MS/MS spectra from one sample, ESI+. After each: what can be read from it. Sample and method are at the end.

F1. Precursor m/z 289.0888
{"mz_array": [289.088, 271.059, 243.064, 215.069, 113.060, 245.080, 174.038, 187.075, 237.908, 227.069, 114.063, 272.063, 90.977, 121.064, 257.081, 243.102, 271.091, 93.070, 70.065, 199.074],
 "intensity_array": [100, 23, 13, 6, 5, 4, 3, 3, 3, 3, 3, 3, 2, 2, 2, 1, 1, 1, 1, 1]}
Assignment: Fragments with one fitting formula: 121.064 C8H9O+, 113.060 C6H9O2+. It comes off at 27 s.

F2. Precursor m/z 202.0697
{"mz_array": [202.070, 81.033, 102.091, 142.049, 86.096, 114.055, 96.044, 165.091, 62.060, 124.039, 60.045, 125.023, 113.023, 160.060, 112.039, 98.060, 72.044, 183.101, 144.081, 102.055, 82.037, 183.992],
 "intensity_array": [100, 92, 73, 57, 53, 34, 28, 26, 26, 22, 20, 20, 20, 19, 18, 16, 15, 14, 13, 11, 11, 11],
 "ann": ["C8H12NO5+ precursor", "C5H5O+ (loss of C3H7NO4)", "C5H12NO+ (loss of C3O4)", "C6H8NO3+ (loss of C2H4O2)", "C5H12N+ (loss of C3O5)", "C5H8NO2+ (loss of C3H4O3)", "C5H6NO+ (loss of C3H6O4)", "", "C2H8NO+ (loss of C6H4O4)", "C6H6NO2+ (loss of C2H6O3)", "C2H6NO+ (loss of C6H6O4)", "C6H5O3+ (loss of C2H7NO2)", "C5H5O3+ (loss of C3H7NO2)", "C6H10NO4+ (loss of C2H2O)", "C5H6NO2+ (loss of C3H6O3)", "C5H8NO+ (loss of C3H4O4)", "C3H6NO+ (loss of C5H6O4)", "", "", "C4H8NO2+ (loss of C4H4O3)", "", ""]}
Assignment: Best ion formula, uncertain: C8H12NO5+. It comes off at 27 s.
Possible structures for C8H13NO6 [M+H-H2O]+ (probability): CC(=O)NC1C(=O)OC(CO)C(O)C1O, p=0.17; not listed, p=0.83

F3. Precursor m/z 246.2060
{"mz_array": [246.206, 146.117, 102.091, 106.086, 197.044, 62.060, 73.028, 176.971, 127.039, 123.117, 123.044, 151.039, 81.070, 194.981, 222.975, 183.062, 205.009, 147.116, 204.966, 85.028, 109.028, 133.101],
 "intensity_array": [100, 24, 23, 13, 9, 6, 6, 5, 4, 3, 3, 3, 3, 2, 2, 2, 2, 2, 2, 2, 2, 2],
 "ann": ["C13H28NO3+ precursor", "C7H16NO2+ (loss of C6H12O)", "C5H12NO+ (loss of C8H16O2)", "C4H12NO2+ (loss of C9H16O)", "", "C2H8NO+ (loss of C11H20O2)", "C3H5O2+ (loss of C10H23NO)", "", "", "C9H15+ (loss of C4H13NO3)", "", "", "C6H9+ (loss of C7H19NO3)", "", "", "", "", "C11H15+ (loss of C2H13NO3)", "", "C4H5O2+ (loss of C9H23NO)", "", "C10H13+ (loss of C3H15NO3)"]}
Assignment: Best ion formula, uncertain: C13H28NO3+. It comes off at 28 s.

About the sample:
Organism or sample type: Alternaria
Instrument: Q Exactive
Preparation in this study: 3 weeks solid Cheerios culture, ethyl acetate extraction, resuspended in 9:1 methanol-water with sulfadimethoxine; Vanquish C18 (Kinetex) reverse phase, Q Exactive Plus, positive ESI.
Time: 3 weeks
Extract: ethyl acetate
Method: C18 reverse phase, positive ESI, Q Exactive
Material: fungal culture extract
Data set: Chemical and Genetic Fungal Diversity
Tags: LCMS, ALTERNARIA
MassIVE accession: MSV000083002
